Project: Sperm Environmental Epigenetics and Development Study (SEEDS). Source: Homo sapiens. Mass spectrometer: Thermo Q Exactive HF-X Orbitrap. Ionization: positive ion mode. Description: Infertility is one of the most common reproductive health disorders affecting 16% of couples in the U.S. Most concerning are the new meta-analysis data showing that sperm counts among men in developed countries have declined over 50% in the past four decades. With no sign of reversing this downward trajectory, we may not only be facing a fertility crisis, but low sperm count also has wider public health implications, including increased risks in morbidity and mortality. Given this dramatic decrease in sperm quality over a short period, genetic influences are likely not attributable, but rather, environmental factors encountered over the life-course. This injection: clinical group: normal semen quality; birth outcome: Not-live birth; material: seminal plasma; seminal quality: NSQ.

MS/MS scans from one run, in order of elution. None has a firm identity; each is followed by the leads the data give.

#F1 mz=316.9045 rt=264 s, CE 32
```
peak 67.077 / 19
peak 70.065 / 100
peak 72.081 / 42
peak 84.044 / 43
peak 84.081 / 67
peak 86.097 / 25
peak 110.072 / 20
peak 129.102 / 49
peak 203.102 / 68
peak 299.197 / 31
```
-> By mass alone: 110.072 C5H8N3+, 86.097 C5H12N+, 84.081 C5H10N+, 84.044 C4H6NO+, 72.081 C4H10N+, 70.065 C4H8N+. Commonly read as 110.072 (histidine immonium), 86.097 (leucine or isoleucine immonium), 84.081 (lysine or pipecolate immonium), though other structures fit. Formula: undetermined. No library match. The spectrum may be mixed.

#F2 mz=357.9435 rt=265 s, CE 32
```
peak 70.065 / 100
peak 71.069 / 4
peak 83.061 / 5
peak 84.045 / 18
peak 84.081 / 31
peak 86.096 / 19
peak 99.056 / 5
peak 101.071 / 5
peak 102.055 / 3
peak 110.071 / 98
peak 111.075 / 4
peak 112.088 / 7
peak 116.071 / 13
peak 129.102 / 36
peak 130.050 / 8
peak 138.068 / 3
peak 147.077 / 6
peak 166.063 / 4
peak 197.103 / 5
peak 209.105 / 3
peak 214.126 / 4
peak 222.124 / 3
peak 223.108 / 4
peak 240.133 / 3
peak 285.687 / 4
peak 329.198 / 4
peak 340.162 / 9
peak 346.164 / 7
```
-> By mass alone: 147.077 C5H11N2O3+, 130.050 C5H8NO3+, 129.102 C6H13N2O+, 116.071 C5H10NO2+, 110.071 C5H8N3+, 86.096 C5H12N+, 84.081 C5H10N+, 84.045 C4H6NO+, 83.061 C4H7N2+, 70.065 C4H8N+. Commonly read as 110.071 (histidine immonium), 86.096 (leucine or isoleucine immonium), 84.081 (lysine or pipecolate immonium), though other structures fit. Formula: undetermined. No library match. The spectrum may be mixed.

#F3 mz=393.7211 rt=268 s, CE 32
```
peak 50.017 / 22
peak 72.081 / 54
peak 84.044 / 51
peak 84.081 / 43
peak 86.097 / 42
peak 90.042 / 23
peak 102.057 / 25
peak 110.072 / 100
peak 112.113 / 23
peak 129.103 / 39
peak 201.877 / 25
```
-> By mass alone: 86.097 C5H12N+, 84.081 C5H10N+, 84.044 C4H6NO+, 72.081 C4H10N+. Commonly read as 86.097 (leucine or isoleucine immonium), 84.081 (lysine or pipecolate immonium), 84.044 (glutamate or glutamine fragment), though other structures fit. Formula: undetermined. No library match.

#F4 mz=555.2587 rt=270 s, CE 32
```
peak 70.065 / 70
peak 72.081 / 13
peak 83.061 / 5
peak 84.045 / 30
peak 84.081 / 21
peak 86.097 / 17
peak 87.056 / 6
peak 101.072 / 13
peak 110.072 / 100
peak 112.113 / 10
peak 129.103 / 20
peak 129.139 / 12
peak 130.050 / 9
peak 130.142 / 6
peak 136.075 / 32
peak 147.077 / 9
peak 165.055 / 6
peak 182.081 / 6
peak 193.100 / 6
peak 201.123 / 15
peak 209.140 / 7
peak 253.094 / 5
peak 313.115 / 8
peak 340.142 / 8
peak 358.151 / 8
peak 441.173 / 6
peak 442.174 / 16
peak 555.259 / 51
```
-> By mass alone: 147.077 C5H11N2O3+, 136.075 C8H10NO+, 130.050 C5H8NO3+, 129.139 C7H17N2+, 112.113 C7H14N+, 110.072 C5H8N3+, 101.072 C4H9N2O+, 87.056 C3H7N2O+, 86.097 C5H12N+, 84.081 C5H10N+, 84.045 C4H6NO+, 83.061 C4H7N2+, 72.081 C4H10N+, 70.065 C4H8N+. Commonly read as 136.075 (tyrosine immonium), 110.072 (histidine immonium), 86.097 (leucine or isoleucine immonium), though other structures fit. Formula: undetermined. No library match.

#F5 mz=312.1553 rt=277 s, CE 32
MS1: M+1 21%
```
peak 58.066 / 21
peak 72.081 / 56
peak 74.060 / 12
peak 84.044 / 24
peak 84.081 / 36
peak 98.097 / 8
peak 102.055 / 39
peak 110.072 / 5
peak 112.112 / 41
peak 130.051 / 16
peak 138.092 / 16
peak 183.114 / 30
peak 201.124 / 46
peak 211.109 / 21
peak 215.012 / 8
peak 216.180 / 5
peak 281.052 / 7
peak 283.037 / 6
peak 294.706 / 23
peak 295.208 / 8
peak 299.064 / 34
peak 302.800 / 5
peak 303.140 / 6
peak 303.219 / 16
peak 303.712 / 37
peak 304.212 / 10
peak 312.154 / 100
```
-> Precursor loses C5H7NO3 to 183.114. By mass alone: 138.092 C8H12NO+, 130.051 C5H8NO3+, 112.112 C7H14N+, 102.055 C4H8NO2+, 84.081 C5H10N+, 84.044 C4H6NO+, 74.060 C3H8NO+, 72.081 C4H10N+, 58.066 C3H8N+. Commonly read as 84.081 (lysine or pipecolate immonium), 84.044 (glutamate or glutamine fragment), though other structures fit. Formula: undetermined. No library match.

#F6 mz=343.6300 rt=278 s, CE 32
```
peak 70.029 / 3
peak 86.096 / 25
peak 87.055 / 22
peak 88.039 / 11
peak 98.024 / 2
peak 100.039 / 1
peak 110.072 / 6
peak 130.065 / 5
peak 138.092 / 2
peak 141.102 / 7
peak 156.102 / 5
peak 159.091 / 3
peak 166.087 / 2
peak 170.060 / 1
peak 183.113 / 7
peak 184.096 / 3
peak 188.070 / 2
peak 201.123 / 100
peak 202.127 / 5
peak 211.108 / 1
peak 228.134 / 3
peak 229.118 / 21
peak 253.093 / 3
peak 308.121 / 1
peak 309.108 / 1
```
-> By mass alone: 141.102 C7H13N2O+, 110.072 C5H8N3+, 88.039 C3H6NO2+, 87.055 C3H7N2O+, 86.096 C5H12N+. Commonly read as 86.096 (leucine or isoleucine immonium), though other structures fit. Formula: undetermined. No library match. The spectrum may be mixed.

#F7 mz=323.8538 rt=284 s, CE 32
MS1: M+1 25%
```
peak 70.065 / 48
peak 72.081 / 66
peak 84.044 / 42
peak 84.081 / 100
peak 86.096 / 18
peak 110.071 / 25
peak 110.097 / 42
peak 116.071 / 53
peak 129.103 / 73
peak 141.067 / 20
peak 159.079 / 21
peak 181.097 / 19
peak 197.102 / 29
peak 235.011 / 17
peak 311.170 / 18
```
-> By mass alone: 116.071 C5H10NO2+, 110.097 C7H12N+, 86.096 C5H12N+, 84.081 C5H10N+, 84.044 C4H6NO+, 72.081 C4H10N+, 70.065 C4H8N+. Commonly read as 86.096 (leucine or isoleucine immonium), 84.081 (lysine or pipecolate immonium), 84.044 (glutamate or glutamine fragment), though other structures fit. Formula: undetermined. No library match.

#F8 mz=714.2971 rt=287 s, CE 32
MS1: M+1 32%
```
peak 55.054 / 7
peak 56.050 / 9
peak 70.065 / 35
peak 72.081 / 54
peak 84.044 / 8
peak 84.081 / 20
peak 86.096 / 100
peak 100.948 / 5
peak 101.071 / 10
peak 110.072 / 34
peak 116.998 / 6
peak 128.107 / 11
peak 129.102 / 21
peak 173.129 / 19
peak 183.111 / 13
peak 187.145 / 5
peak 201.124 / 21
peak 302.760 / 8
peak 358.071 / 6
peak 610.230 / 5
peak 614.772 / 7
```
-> By mass alone: 173.129 C8H17N2O2+, 129.102 C6H13N2O+, 128.107 C7H14NO+, 110.072 C5H8N3+, 101.071 C4H9N2O+, 86.096 C5H12N+, 84.081 C5H10N+, 84.044 C4H6NO+, 72.081 C4H10N+, 70.065 C4H8N+, 56.050 C3H6N+, 55.054 C4H7+. Commonly read as 110.072 (histidine immonium), 86.096 (leucine or isoleucine immonium), 84.081 (lysine or pipecolate immonium), though other structures fit. Formula: undetermined. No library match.

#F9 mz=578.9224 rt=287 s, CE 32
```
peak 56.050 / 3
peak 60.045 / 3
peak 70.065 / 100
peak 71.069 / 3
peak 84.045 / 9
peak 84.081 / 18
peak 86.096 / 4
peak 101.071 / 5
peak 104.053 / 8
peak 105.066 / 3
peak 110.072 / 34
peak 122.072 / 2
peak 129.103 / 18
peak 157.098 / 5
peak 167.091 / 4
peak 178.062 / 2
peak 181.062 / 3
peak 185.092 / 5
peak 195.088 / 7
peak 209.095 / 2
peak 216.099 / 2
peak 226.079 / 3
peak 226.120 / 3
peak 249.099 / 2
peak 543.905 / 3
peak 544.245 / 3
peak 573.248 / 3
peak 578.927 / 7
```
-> By mass alone: 129.103 C6H13N2O+, 110.072 C5H8N3+, 84.081 C5H10N+, 84.045 C4H6NO+, 70.065 C4H8N+. Commonly read as 110.072 (histidine immonium), 84.081 (lysine or pipecolate immonium), 70.065 (proline immonium), though other structures fit. Formula: undetermined. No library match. The spectrum may be mixed.

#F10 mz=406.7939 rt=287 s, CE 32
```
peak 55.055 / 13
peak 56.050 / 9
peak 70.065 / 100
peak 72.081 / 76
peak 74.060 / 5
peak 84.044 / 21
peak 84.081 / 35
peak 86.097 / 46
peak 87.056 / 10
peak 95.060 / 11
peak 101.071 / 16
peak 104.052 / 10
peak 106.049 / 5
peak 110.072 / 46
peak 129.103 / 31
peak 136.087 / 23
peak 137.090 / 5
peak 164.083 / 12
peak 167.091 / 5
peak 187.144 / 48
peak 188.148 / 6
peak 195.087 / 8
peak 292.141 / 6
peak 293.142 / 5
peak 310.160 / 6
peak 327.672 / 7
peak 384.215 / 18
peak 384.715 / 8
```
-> By mass alone: 136.087 C7H10N3+, 129.103 C6H13N2O+, 110.072 C5H8N3+, 106.049 C3H8NO3+, 101.071 C4H9N2O+, 95.060 C5H7N2+, 87.056 C3H7N2O+, 86.097 C5H12N+, 84.081 C5H10N+, 84.044 C4H6NO+, 72.081 C4H10N+, 70.065 C4H8N+, 56.050 C3H6N+, 55.055 C4H7+. Commonly read as 110.072 (histidine immonium), 86.097 (leucine or isoleucine immonium), 84.081 (lysine or pipecolate immonium), though other structures fit. Formula: undetermined. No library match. The spectrum may be mixed.

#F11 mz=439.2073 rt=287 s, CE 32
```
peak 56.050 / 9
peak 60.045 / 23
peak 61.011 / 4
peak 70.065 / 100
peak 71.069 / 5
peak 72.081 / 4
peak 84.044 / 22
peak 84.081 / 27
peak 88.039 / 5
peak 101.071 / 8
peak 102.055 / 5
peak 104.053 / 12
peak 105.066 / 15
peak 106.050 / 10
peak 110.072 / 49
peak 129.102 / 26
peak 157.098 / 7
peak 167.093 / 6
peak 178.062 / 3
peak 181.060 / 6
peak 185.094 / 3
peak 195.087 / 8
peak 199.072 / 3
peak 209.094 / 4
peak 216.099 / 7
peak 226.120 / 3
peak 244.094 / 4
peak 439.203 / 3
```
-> By mass alone: 167.093 C7H11N4O+, 157.098 C7H13N2O2+, 129.102 C6H13N2O+, 110.072 C5H8N3+, 106.050 C3H8NO3+, 105.066 C3H9N2O2+, 102.055 C4H8NO2+, 101.071 C4H9N2O+, 88.039 C3H6NO2+, 84.081 C5H10N+, 84.044 C4H6NO+, 70.065 C4H8N+, 60.045 C2H6NO+, 56.050 C3H6N+. Commonly read as 110.072 (histidine immonium), 84.081 (lysine or pipecolate immonium), 84.044 (glutamate or glutamine fragment), though other structures fit. Formula: undetermined. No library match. The spectrum may be mixed.

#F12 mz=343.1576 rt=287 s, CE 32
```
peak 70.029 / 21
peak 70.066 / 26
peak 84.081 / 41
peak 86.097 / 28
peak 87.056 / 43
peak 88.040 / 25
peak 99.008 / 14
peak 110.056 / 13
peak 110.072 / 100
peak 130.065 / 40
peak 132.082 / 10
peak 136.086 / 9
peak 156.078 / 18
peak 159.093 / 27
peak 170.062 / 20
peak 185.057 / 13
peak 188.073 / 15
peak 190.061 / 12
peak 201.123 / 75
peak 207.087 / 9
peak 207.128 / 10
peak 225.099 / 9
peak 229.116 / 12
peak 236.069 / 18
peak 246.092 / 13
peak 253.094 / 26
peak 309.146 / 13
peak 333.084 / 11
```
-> By mass alone: 130.065 C9H8N+, 110.072 C5H8N3+, 88.040 C3H6NO2+, 87.056 C3H7N2O+, 86.097 C5H12N+, 84.081 C5H10N+, 70.066 C4H8N+, 70.029 C3H4NO+. Commonly read as 130.065 (indole methylene), 110.072 (histidine immonium), 86.097 (leucine or isoleucine immonium), though other structures fit. Formula: undetermined. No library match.

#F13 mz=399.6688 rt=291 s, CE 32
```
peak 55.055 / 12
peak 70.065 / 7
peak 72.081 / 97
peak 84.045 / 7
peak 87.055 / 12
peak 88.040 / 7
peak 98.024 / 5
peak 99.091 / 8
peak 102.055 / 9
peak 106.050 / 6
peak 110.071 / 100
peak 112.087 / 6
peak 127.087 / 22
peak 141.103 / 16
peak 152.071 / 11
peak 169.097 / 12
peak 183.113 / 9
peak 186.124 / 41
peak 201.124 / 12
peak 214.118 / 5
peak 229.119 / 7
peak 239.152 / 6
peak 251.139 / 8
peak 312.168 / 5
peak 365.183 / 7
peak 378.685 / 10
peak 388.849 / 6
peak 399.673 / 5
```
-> By mass alone: 169.097 C8H13N2O2+, 152.071 C8H10NO2+, 141.103 C7H13N2O+, 127.087 C6H11N2O+, 112.087 C5H10N3+, 110.071 C5H8N3+, 106.050 C3H8NO3+, 102.055 C4H8NO2+, 99.091 C5H11N2+, 98.024 C4H4NO2+, 88.040 C3H6NO2+, 87.055 C3H7N2O+, 84.045 C4H6NO+, 72.081 C4H10N+, 70.065 C4H8N+, 55.055 C4H7+. Commonly read as 110.071 (histidine immonium), though other structures fit. Formula: undetermined. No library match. The spectrum may be mixed.

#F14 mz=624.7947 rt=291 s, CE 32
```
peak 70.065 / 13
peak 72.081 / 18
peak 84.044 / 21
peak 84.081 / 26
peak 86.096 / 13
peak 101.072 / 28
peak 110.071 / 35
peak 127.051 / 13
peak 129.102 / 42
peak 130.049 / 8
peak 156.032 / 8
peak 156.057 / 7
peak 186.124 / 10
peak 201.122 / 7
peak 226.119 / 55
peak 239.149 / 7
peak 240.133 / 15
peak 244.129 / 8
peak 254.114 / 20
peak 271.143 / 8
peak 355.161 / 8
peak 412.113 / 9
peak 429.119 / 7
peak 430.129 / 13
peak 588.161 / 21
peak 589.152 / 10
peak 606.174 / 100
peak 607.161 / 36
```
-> By mass alone: 129.102 C6H13N2O+, 127.051 C5H7N2O2+, 110.071 C5H8N3+, 86.096 C5H12N+, 84.081 C5H10N+, 84.044 C4H6NO+, 72.081 C4H10N+, 70.065 C4H8N+. Commonly read as 110.071 (histidine immonium), 84.081 (lysine or pipecolate immonium), 84.044 (glutamate or glutamine fragment), though other structures fit. Formula: undetermined. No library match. The spectrum may be mixed.

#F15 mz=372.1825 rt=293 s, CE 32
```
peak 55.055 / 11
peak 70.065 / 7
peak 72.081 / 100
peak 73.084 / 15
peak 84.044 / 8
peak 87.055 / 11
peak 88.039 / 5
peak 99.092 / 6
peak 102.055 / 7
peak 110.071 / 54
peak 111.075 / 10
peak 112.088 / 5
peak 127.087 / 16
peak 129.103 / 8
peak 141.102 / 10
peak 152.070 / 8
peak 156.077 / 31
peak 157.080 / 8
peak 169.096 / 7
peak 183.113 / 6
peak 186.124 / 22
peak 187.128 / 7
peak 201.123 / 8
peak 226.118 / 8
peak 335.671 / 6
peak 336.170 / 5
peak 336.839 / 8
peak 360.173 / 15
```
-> By mass alone: 156.077 C6H10N3O2+, 152.070 C8H10NO2+, 141.102 C7H13N2O+, 129.103 C6H13N2O+, 127.087 C6H11N2O+, 110.071 C5H8N3+, 102.055 C4H8NO2+, 99.092 C5H11N2+, 87.055 C3H7N2O+, 84.044 C4H6NO+, 72.081 C4H10N+, 70.065 C4H8N+, 55.055 C4H7+. Commonly read as 110.071 (histidine immonium), though other structures fit. Formula: undetermined. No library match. The spectrum may be mixed.
